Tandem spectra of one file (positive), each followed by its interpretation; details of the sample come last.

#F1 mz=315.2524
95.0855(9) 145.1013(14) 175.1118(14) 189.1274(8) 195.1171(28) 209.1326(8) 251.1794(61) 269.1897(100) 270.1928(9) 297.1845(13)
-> Composition C18H35O4+; not identified further. This ion alone may not settle the call. Some main peaks are unassigned, so the spectrum may be mixed. It comes off at 4.4 min.

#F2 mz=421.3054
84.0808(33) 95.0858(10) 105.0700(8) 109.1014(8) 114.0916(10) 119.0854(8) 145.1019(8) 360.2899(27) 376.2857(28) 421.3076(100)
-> Neutral losses: CH3NO to 376.2857. Main product ions: 376.2857 C23H38NO3+, 360.2899 C23H38NO2+, 114.0916 C6H12NO+, 105.0700 C8H9+, 95.0858 C7H11+, 84.0808 C5H10N+. Best ion formula, uncertain: C24H41N2O4+. (p = 0.65). It comes off at 4.2 min.

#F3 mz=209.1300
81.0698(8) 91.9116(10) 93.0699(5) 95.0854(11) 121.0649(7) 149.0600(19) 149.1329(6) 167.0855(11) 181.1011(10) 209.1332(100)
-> Fragments: 181.1011 C14H13+, 167.0855 C13H11+, 95.0854 C7H11+, 93.0699 C7H9+, 81.0698 C6H9+. Best ion formula, uncertain: C16H17+. It comes off at 4.1 min.

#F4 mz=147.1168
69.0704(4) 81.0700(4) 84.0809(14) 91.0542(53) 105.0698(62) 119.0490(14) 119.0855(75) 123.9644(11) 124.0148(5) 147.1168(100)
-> Neutral losses: C2H4 to 119.0855, C3H6 to 105.0698, C4H8 to 91.0542. By mass alone: 119.0855 C9H11+, 105.0698 C8H9+, 91.0542 C7H7+, 81.0700 C6H9+, 69.0704 C5H9+. Commonly read as 91.0542 (benzyl or tropylium), though other structures fit. No formula scored well. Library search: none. It comes off at 4.1 min.

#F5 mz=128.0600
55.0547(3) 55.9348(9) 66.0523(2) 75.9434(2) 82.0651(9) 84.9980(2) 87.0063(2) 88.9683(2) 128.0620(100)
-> By mass alone: 82.0651 C5H8N+, 55.0547 C4H7+. No formula scored well. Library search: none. It comes off at 4.3 min.

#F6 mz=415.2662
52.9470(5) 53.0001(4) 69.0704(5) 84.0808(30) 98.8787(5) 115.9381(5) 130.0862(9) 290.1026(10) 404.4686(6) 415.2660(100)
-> By mass alone: 130.0862 C6H12NO2+, 84.0808 C5H10N+, 69.0704 C5H9+. Commonly read as 84.0808 (lysine or pipecolate immonium), though other structures fit. No formula scored well. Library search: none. It comes off at 3.9 min.

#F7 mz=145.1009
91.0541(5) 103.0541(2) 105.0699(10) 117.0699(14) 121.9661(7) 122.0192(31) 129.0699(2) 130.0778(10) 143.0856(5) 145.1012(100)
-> Neutral losses: C2H4 to 117.0699. Main product ions: 117.0699 C9H9+, 105.0699 C8H9+, 103.0541 C8H7+, 91.0541 C7H7+. Composition C11H13+; not identified further. It comes off at 4.3 min.

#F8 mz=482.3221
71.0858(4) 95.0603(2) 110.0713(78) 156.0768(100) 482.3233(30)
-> Best ion formula, uncertain: C25H44N3O6+. This scan alone may not settle the call. (p = 0.84). It comes off at 4.0 min.

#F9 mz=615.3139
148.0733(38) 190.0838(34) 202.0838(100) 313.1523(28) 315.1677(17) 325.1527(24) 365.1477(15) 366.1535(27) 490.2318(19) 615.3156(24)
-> Fragment formulas: 313.1523 C16H22N2NaO3+, 202.0838 C10H13NNaO2+, 190.0838 C9H13NNaO2+, 148.0733 C7H11NNaO+. [M+Na]+ of C33H44N4O6; best candidate, uncertain: Urobilinogen, CCC1=C(C)C(Cc2[nH]c(Cc3[nH]c(CC4NC(=O)C(C)=C4CC)c(C)c3CCC(=O)O)c(CCC(=O)O)c2C)NC1=O. (p = 0.64). It comes off at 3.8 min.
Candidates for C33H44N4O6 [M+Na]+, with the chance of each: Urobilinogen, CCC1=C(C)C(Cc2[nH]c(Cc3[nH]c(CC4NC(=O)C(C)=C4CC)c(C)c3CCC(=O)O)c(CCC(=O)O)c2C)NC1=O: 0.64; CCC1=C(C)C(Cc2[nH]c(Cc3[nH]c(CC4NC(=O)C(CC)=C4C)c(C)c3CCC(=O)O)c(CCC(=O)O)c2C)NC1=O: 0.04; other: 0.32

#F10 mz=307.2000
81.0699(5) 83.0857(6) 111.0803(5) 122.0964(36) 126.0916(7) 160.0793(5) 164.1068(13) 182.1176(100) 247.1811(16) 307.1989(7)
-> Main product ions: 247.1811 C15H23N2O+, 182.1176 C10H16NO2+, 122.0964 C8H12N+. Best ion formula, uncertain: C17H27N2O3+. (p = 0.51). It comes off at 4.1 min.

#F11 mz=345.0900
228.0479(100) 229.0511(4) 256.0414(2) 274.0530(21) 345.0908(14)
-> Tentative formulas, best first: C17H17N2O4S+ (90% of fragment height). The first would be C17H16N2O4S as [M+H]+. If C17H17N2O4S+: peaks explained: 274.0530 C14H12NO3S+, 228.0479 C13H10NOS+. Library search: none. It comes off at 4.4 min.

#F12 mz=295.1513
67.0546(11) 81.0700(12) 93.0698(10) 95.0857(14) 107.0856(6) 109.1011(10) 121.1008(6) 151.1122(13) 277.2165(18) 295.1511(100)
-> Main product ions: 151.1122 C10H15O+, 95.0857 C7H11+, 81.0700 C6H9+, 67.0546 C5H7+. Best ion formula, uncertain: C14H24NaO5+. (p = 0.52). It comes off at 4.0 min.

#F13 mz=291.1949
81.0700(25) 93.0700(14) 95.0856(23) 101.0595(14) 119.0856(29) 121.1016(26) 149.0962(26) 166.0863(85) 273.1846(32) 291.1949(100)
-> Neutral losses: H2O to 273.1846. Assigned ions: 273.1846 C18H25O2+, 119.0856 C9H11+. Best ion formula, uncertain: C18H27O3+. (p = 0.66). It comes off at 4.0 min.

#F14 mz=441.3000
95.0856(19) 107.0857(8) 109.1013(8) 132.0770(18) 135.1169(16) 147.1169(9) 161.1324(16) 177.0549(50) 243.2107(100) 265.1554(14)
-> Fragment formulas: 243.2107 C18H27+, 177.0549 C10H9O3+. Best ion formula, uncertain: C28H41O4+. (p = 0.86). It comes off at 4.2 min.

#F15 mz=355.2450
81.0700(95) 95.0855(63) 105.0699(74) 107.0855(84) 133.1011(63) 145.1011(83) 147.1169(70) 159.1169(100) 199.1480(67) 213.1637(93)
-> By mass alone: 159.1169 C12H15+, 147.1169 C11H15+, 145.1011 C11H13+, 133.1011 C10H13+, 107.0855 C8H11+, 105.0699 C8H9+, 95.0855 C7H11+, 81.0700 C6H9+. No formula scored well. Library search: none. It comes off at 4.4 min.

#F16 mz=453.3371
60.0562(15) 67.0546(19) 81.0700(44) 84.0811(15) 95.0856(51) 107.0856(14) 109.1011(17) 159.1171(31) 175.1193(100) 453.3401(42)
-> By mass alone: 159.1171 C12H15+, 109.1011 C8H13+, 107.0856 C8H11+, 95.0856 C7H11+, 84.0811 C5H10N+, 81.0700 C6H9+, 67.0546 C5H7+. No formula scored well. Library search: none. It comes off at 4.4 min.

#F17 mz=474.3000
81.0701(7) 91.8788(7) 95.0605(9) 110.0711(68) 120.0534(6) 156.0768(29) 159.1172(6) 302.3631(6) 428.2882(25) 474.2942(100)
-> By mass alone: 159.1172 C12H15+, 156.0768 C6H10N3O2+, 110.0711 C5H8N3+, 95.0605 C5H7N2+, 81.0701 C6H9+. Commonly read as 110.0711 (histidine immonium), though other structures fit. No formula scored well. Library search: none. It comes off at 4.0 min.

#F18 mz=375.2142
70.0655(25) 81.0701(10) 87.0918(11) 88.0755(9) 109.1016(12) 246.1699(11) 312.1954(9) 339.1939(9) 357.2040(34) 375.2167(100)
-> Neutral losses: H2O to 357.2040, 2 H2O to 339.1939. By mass alone: 109.1016 C8H13+, 88.0755 C4H10NO+, 87.0918 C4H11N2+, 81.0701 C6H9+, 70.0655 C4H8N+. Commonly read as 70.0655 (proline immonium), though other structures fit. No formula scored well. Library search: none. It comes off at 4.2 min.

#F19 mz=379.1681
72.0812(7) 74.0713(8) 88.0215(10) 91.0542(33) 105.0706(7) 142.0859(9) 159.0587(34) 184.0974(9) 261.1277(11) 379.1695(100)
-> Best ion formula, uncertain: C19H27N2O4S+. (p = 0.75). It comes off at 3.9 min.

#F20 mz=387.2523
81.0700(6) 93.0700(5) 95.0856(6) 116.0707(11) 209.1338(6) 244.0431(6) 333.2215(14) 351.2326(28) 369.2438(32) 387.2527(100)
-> Neutral losses: 2 H2O to 351.2326, 3 H2O to 333.2215. Assigned ions: 369.2438 C24H33O3+, 351.2326 C24H31O2+, 333.2215 C24H29O+, 95.0856 C7H11+. [M+H]+ of C24H34O4; a weak lead is Bufalin, CC12CCC(O)CC1CCC1C2CCC2(C)C(c3ccc(=O)oc3)CCC12O or something close to it. (p = 0.53). It comes off at 4.5 min.
Candidates, with the chance of each: Bufalin, CC12CCC(O)CC1CCC1C2CCC2(C)C(c3ccc(=O)oc3)CCC12O as [M+H]+: 0.47; 3alpha,12alpha-Dihydroxy-6-oxo-5beta-chol-7-en-24-oic Acid, CC(CCC(=O)O)C1CCC2C3=CC(=O)C4CC(O)CCC4(C)C3CC(O)C21C as [M+H-H2O]+: 0.07; 12alpha-hydroxy-3-oxochola-4,6-dien-24-oate, CC(CCC(=O)O)C1CCC2C3C=CC4=CC(=O)CCC4(C)C3CC(O)C12C as [M+H]+: 0.07; CC(CCC(=O)O)C1CCC2C3C(O)=CC4=CC(=O)CCC4(C)C3CCC12C as [M+H]+: 0.05; CC12CCC(O)CC1CCC1C2CCC2(C)C1CC(O)C2c1ccc(=O)oc1 as [M+H]+: 0.03; other: 0.31

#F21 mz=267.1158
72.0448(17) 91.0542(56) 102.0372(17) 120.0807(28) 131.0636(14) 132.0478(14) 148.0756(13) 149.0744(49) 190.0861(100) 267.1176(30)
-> Fragment formulas: 190.0861 C11H12NO2+, 149.0744 C5H13N2OS+, 120.0807 C8H10N+, 102.0372 C4H8NS+, 91.0542 C7H7+, 72.0448 C3H6NO+. [M+H]+ of C13H18N2O2S; best candidate, uncertain: 3-[(2-phenylacetyl)amino]-N-(2-sulfanylethyl)propanamide, O=C(CCNC(=O)Cc1ccccc1)NCCS. (p = 0.65). It comes off at 3.9 min.
Candidates for C13H18N2O2S [M+H]+, with the chance of each: 3-[(2-phenylacetyl)amino]-N-(2-sulfanylethyl)propanamide, O=C(CCNC(=O)Cc1ccccc1)NCCS: 0.65; other: 0.35

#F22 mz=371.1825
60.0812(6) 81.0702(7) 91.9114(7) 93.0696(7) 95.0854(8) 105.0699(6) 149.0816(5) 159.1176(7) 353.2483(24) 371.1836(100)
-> Main product ions: 95.0854 C7H11+, 93.0696 C7H9+, 81.0702 C6H9+. Best ion formula, uncertain: C20H28NaO5+. (p = 0.76). It comes off at 3.8 min.

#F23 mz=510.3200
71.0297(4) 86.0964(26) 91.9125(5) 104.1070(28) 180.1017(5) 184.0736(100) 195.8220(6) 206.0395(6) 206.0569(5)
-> Main product ions: 184.0736 C5H15NO4P+, 104.1070 C5H14NO+, 86.0964 C5H12N+. A weak lead: LPC 16:1;O, C24H48NO8P, [M+H]+. (p = 0.92). It comes off at 4.1 min.

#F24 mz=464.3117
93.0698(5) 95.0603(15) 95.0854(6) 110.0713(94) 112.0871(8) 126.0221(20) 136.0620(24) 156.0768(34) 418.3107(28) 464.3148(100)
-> By mass alone: 156.0768 C6H10N3O2+, 110.0713 C5H8N3+, 95.0854 C7H11+, 95.0603 C5H7N2+, 93.0698 C7H9+. Commonly read as 110.0713 (histidine immonium), though other structures fit. No formula scored well. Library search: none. It comes off at 4.3 min.

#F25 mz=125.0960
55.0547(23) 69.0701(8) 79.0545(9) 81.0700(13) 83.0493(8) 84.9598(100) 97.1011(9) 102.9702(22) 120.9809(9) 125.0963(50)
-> Fragment formulas: 81.0700 C6H9+, 55.0547 C4H7+. Likely formula C8H12O ([M+H]+, ion C8H13O+). Some main peaks are unassigned, so the spectrum may be mixed. It comes off at 4.1 min.

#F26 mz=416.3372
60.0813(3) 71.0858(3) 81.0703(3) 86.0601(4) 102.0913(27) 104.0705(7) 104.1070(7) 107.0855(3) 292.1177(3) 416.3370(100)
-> Best ion formula, uncertain: C23H46NO5+. This scan alone may not settle the call. (p = 0.81). It comes off at 4.0 min.

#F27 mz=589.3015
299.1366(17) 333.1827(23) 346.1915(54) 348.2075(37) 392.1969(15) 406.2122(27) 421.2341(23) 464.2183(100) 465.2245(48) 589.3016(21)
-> Assigned ions: 464.2183 C26H30N3O5+, 348.2075 C22H26N3O+, 346.1915 C22H24N3O+. Likely formula C33H40N4O6 ([M+H]+, ion C33H41N4O6+). Class: Tetrapyrroles and derivatives. (p = 0.84). It comes off at 4.3 min.
Candidates for C33H40N4O6 [M+H]+, with the chance of each: CC=C1C(=CC2=NC(=Cc3[nH]c(CC4NC(=O)C(CC)=C4C)c(C)c3CCC(=O)O)C(CCC(=O)O)=C2C)NC(=O)C1C (in silico): 0.10; other: 0.90

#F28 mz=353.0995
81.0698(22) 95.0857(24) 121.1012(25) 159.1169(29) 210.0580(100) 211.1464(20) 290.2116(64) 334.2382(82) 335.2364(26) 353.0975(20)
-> Best ion formula, uncertain: C20H17O6+. This scan alone may not settle the call. It comes off at 3.9 min.

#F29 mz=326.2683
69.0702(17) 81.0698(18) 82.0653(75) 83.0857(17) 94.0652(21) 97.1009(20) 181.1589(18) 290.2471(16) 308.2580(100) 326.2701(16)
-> Neutral losses: H2O to 308.2580, 2 H2O to 290.2471. Peaks explained: 308.2580 C19H34NO2+, 94.0652 C6H8N+, 82.0653 C5H8N+. A weak lead: SPB 19:3;O3, C19H35NO3, [M+H]+. (p = 0.74). It comes off at 3.9 min.

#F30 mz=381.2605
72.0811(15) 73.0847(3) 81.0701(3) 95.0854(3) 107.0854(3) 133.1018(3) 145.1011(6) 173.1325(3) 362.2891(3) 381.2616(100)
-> Best ion formula, uncertain: C20H38NaO5+. This scan alone may not settle the call. It comes off at 4.5 min.

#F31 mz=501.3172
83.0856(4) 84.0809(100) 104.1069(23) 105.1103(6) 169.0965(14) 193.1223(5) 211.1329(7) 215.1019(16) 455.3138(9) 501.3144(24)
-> Best ion formula, uncertain: C25H45N2O8+. This ion alone may not settle the call. (p = 0.54). It comes off at 4.1 min.

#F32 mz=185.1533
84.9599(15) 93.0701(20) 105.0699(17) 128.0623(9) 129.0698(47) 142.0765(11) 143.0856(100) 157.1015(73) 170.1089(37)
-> Composition C11H21O2+; not identified further. This scan alone may not settle the call. It comes off at 4.4 min.

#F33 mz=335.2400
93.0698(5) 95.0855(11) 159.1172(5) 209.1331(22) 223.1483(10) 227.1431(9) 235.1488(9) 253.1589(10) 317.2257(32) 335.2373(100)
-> By mass alone: 159.1172 C12H15+, 95.0855 C7H11+, 93.0698 C7H9+. No formula scored well. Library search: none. It comes off at 3.9 min.

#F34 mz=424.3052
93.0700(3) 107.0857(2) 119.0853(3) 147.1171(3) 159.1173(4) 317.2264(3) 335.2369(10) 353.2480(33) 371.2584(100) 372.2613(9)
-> Fragment formulas: 371.2584 C24H35O3+, 353.2480 C24H33O2+, 335.2369 C24H31O+. [M+NH4]+ of C24H38O5; best candidate, uncertain: 3-Dehydrocholic acid, CC(CCC(=O)O)C1CCC2C3C(O)CC4CC(=O)CCC4(C)C3CC(O)C12C. Class: Steroids and steroid derivatives. (p = 0.60). It comes off at 4.2 min.
Candidates for C24H38O5 [M+NH4]+, with the chance of each: 3-Dehydrocholic acid, CC(CCC(=O)O)C1CCC2C3C(O)CC4CC(=O)CCC4(C)C3CC(O)C12C: 0.60; other: 0.40

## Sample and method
Sample origin: Mus musculus
Acquired on: Q Exactive
This injection: material: feces; method: C18 reverse phase, positive mode, Q Exactive; setting: chronic disruption of rhythms; time: day 48; latitude and longitude as deposited: 40.10 N, 107.25 W; treatment: heat-killed Mycobacterium vaccae immunization (vs vehicle); strain: C57BL/6N; social defeat: SD
Study: ONR Primary - Stool
